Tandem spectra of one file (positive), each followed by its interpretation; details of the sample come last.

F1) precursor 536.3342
60.0816:54[C3H10N+] 86.0970:271[C5H12N+] 125.0000:206[C2H6O4P+] 184.0733:999[C5H15NO4P+]
Call: C26H51NO8P+; most likely C26H50NO8P as [M+H]+. No structure assigned. Estimated probability 0.97. Energy setting: 27.5.

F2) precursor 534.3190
60.0816:60[C3H10N+] 86.0971:311[C5H12N+] 125.0001:218[C2H6O4P+] 184.0734:999[C5H15NO4P+]
Call: Likely the lipid PC 18:2 (C26H48NO8P, [M+H]+). Estimated probability 0.72. Energy setting: 27.5.

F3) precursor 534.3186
60.0816:68[C3H10N+] 86.0970:301[C5H12N+] 125.0000:205[C2H6O4P+] 184.0734:999[C5H15NO4P+]
Call: Likely the lipid PC 18:2 (C26H48NO8P, [M+H]+). Estimated probability 0.72. Energy setting: 27.5.

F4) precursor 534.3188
60.0816:77[C3H10N+] 86.0970:373[C5H12N+] 104.1074:44[C5H14NO+] 125.0000:264[C2H6O4P+] 184.0733:999[C5H15NO4P+] 534.3190:40[C26H49NO8P+ (precursor)]
Call: Likely the lipid PC 18:2 (C26H48NO8P, [M+H]+). Estimated probability 0.72. Energy setting: 27.5.

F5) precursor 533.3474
55.0551:516[C4H7+] 67.0551:738[C5H7+] 79.0549:659[C6H7+] 81.0705:655[C6H9+] 91.0548:478[C7H7+] 93.0704:659[C7H9+] 105.0703:437[C8H9+] 227.1279:450[C12H19O4+] 515.3372:999[C31H47O6+ (loss of H2O)] 533.3468:566[C31H49O7+ (precursor)]
Call: Ion formula probably C31H49O7+. Estimated probability 0.81. Energy setting: 27.5.

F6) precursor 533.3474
55.0551:289[C4H7+] 67.0551:420[C5H7+] 79.0549:534[C6H7+] 81.0705:714[C6H9+] 91.0548:390[C7H7+] 93.0704:540[C7H9+] 97.1016:268[C7H13+] 105.0703:293[C8H9+] 273.1852:299[C18H25O2+] 291.1954:999[C18H27O3+]
Call: Ion formula probably C31H49O7+. Estimated probability 0.78. Energy setting: 27.5.

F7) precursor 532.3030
60.0816:60[C3H10N+] 86.0970:290[C5H12N+] 124.9999:206[C2H6O4P+] 184.0732:999[C5H15NO4P+] 532.3026:48[C26H47NO8P+ (precursor)]
Call: A weak lead: PC 18:3, C26H46NO8P, [M+H]+. Estimated probability 0.52. Energy setting: 27.5.

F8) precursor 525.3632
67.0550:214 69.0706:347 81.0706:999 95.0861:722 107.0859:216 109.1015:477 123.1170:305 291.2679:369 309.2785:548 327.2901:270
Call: By mass alone: 123.1170 C9H15+, 109.1015 C8H13+, 107.0859 C8H11+, 95.0861 C7H11+, 81.0706 C6H9+. Energy setting: 27.5.

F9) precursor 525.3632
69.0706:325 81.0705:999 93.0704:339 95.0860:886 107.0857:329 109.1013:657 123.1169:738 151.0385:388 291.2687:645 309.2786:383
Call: By mass alone: 123.1169 C9H15+, 109.1013 C8H13+, 107.0857 C8H11+, 95.0860 C7H11+, 93.0704 C7H9+, 81.0705 C6H9+. Energy setting: 27.5.

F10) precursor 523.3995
57.0708:457[C4H9+] 67.0551:380[C5H7+] 71.0863:362[C5H11+] 81.0342:439[C5H5O+] 81.0706:380[C6H9+] 83.0862:240[C6H11+] 95.0861:357[C7H11+] 193.1225:426[C12H17O2+] 211.1328:439[C12H19O3+] 523.3995:999[C31H55O6+ (precursor)]
Call: Ion formula probably C31H55O6+. Estimated probability 0.81. Energy setting: 27.5.

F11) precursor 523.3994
57.0708:452[C4H9+] 67.0550:329[C5H7+] 71.0863:324[C5H11+] 81.0342:394[C5H5O+] 81.0705:357[C6H9+] 83.0862:302[C6H11+] 95.0861:337[C7H11+] 193.1224:458[C12H17O2+] 211.1329:480[C12H19O3+] 523.3994:999[C31H55O6+ (precursor)]
Call: Ion formula probably C31H55O6+. Estimated probability 0.81. Energy setting: 27.5.

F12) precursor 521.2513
67.0551:209[C5H7+] 79.0549:182[C6H7+] 81.0705:270[C6H9+] 91.0546:184[C7H7+] 93.0704:239[C7H9+] 95.0860:164[C7H11+] 105.0703:211[C8H9+] 131.0857:153[C10H11+] 275.2006:716[C18H27O2+] 349.2372:999[C21H33O4+]
Call: Ion formula probably C24H42O10P+. Estimated probability 0.63. Energy setting: 27.5.

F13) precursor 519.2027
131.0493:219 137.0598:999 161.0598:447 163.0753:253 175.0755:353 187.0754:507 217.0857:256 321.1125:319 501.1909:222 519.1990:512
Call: Candidate ion formulas, none certain: C31H27N4O4+ (91% of fragment height). Energy setting: 27.5.

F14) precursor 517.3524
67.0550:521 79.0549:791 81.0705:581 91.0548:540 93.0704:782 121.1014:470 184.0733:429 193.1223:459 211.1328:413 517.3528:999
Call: By mass alone: 121.1014 C9H13+, 93.0704 C7H9+, 91.0548 C7H7+, 81.0705 C6H9+. Possible markers: 91.0548 (benzyl or tropylium). Energy setting: 27.5.

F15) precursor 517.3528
67.0550:918[C5H7+] 79.0549:999[C6H7+] 81.0705:864[C6H9+] 91.0548:577[C7H7+] 93.0704:945[C7H9+] 95.0860:748[C7H11+] 105.0703:554[C8H9+] 121.1012:470[C9H13+] 335.2579:561[C21H35O3+] 517.3512:980[C31H49O6+ (precursor)]
Call: Ion formula probably C31H49O6+. Energy setting: 27.5.

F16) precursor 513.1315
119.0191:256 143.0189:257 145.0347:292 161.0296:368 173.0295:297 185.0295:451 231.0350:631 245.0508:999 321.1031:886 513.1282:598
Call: Unassigned. Energy setting: 27.5.

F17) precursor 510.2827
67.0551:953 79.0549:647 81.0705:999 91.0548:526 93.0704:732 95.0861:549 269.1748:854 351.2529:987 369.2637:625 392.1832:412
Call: Precursor loses C2H8NO4P to 369.2637. By mass alone: 95.0861 C7H11+, 93.0704 C7H9+, 91.0548 C7H7+, 81.0705 C6H9+, 79.0549 C6H7+. Possible markers: 91.0548 (benzyl or tropylium). Energy setting: 27.5.

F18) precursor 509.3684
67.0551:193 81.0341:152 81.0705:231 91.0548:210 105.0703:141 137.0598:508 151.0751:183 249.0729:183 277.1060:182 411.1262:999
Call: By mass alone: 105.0703 C8H9+, 91.0548 C7H7+, 81.0705 C6H9+, 81.0341 C5H5O+. Possible markers: 91.0548 (benzyl or tropylium). Energy setting: 27.5.

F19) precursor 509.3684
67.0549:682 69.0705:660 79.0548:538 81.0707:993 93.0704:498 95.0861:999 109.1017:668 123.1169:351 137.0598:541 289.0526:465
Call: By mass alone: 123.1169 C9H15+, 109.1017 C8H13+, 95.0861 C7H11+, 93.0704 C7H9+, 79.0548 C6H7+, 69.0705 C5H9+. Energy setting: 27.5.

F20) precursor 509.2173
91.0548:136[C7H7+] 137.0598:687[C8H9O2+] 151.0755:348[C9H11O2+] 161.0598:999[C10H9O2+] 161.0960:232[C11H13O+] 175.0753:195[C11H11O2+] 189.0911:519[C12H13O2+] 195.1018:175[C11H15O3+] 207.1017:712[C12H15O3+] 297.1127:148[C18H17O4+]
Call: C29H33O8+; most likely C29H32O8 as [M+H]+. No structure assigned. Estimated probability 0.83. Energy setting: 27.5.

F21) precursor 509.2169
137.0596:999[C8H9O2+] 151.0753:407[C9H11O2+] 161.0597:667[C10H9O2+] 175.0752:238[C11H11O2+] 189.0908:430[C12H13O2+] 195.1017:199[C11H15O3+] 207.1013:400[C12H15O3+] 297.1129:161[C18H17O4+] 311.1285:191[C19H19O4+] 337.1437:152[C21H21O4+]
Call: C29H33O8+; most likely C29H32O8 as [M+H]+. No structure assigned. Estimated probability 0.83. Energy setting: 27.5.

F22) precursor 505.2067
71.0499:241[C4H7O+] 85.0291:293[C4H5O2+] 137.0598:360[C8H9O2+] 181.0496:230[C9H9O4+] 300.0993:118[C17H16O5+•] 313.1069:419[C18H17O5+] 313.1437:267[C19H21O4+] 327.1229:154[C19H19O5+] 341.1385:239[C20H21O5+] 359.1488:999[C20H23O6+]
Call: C26H33O10+; most likely C26H32O10 as [M+H]+. No structure assigned. Estimated probability 0.83. Energy setting: 27.5.

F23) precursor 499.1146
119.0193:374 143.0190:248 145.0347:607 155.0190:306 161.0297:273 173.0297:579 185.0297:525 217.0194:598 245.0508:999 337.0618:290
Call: Precursor loses C6H10O5 to 337.0618. Candidate ion formulas, none certain: C22H24N2NaO8S+ (94% of fragment height). Energy setting: 27.5.

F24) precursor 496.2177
85.0290:296[C4H5O2+] 165.0548:211[C9H9O3+] 176.1071:236[C11H14NO+] 214.1225:413[C14H16NO+] 216.1381:192[C14H18NO+] 232.0967:310[C13H14NO3+] 284.1280:649[C17H18NO3+] 302.1387:280[C17H20NO4+] 316.1542:418[C18H22NO4+] 334.1647:999[C18H24NO5+]
Call: [M+H]+ of C24H33NO10; a weak lead is C=CC1C(OC2OC(CO)C(O)C(O)C2O)OC=C(C(=O)OC)C1C=CC1=CN(CCO)CC=C1 or something close to it. Estimated probability 0.55. Energy setting: 27.5.
Ranked candidates for C24H33NO10 [M+H]+: 0.55 C=CC1C(OC2OC(CO)C(O)C(O)C2O)OC=C(C(=O)OC)C1C=CC1=CN(CCO)CC=C1; 0.45 none of these

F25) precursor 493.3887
57.0708:376[C4H9+] 67.0551:503[C5H7+] 71.0863:260[C5H11+] 79.0549:315[C6H7+] 81.0706:312[C6H9+] 93.0705:340[C7H9+] 95.0860:257[C7H11+] 107.0859:223[C8H11+] 135.1169:419[C10H15+] 493.3888:999[C30H53O5+ (precursor)]
Call: Ion formula probably C30H53O5+. Energy setting: 27.5.

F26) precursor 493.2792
55.0551:418[C4H7+] 79.0549:490[C6H7+] 81.0341:773[C5H5O+] 81.0705:480[C6H9+] 91.0547:504[C7H7+] 93.0704:500[C7H9+] 95.0496:391[C6H7O+] 193.1223:678[C12H17O2+] 211.1327:675[C12H19O3+] 493.2791:999[C27H41O8+ (precursor)]
Call: Ion formula probably C27H41O8+. Estimated probability 0.81. Energy setting: 27.5.

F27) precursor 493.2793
67.0550:384[C5H7+] 79.0549:508[C6H7+] 81.0341:746[C5H5O+] 81.0705:470[C6H9+] 91.0548:497[C7H7+] 93.0704:519[C7H9+] 95.0496:393[C6H7O+] 193.1224:669[C12H17O2+] 211.1328:747[C12H19O3+] 493.2796:999[C27H41O8+ (precursor)]
Call: Ion formula probably C27H41O8+. Estimated probability 0.81. Energy setting: 27.5.

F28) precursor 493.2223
91.0549:76[C7H7+] 122.0365:113[C7H6O2+•] 131.0494:89[C9H7O+] 137.0598:999[C8H9O2+] 151.0755:261[C9H11O2+] 163.0755:165[C10H11O2+] 255.1017:93[C16H15O3+] 287.1279:169[C17H19O4+] 315.0500:88[C16H11O7+] 331.0812:238[C17H15O7+]
Call: Ion formula probably C29H33O7+. Estimated probability 0.81. Energy setting: 27.5.

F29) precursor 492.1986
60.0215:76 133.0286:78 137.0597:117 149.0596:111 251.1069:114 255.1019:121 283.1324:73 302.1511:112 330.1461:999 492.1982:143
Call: Likely metal adduct ion. Estimated probability 0.52. Energy setting: 27.5.

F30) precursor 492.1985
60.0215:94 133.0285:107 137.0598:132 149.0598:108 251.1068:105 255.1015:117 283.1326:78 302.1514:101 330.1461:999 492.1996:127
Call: Likely metal adduct ion. Estimated probability 0.52. Energy setting: 27.5.

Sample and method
Source given for the study: Lonicera japonica
Acquired on: Q Exactive
Title: Reference metabolome of Lonicera japonica, several tissues, redundant spectra removed
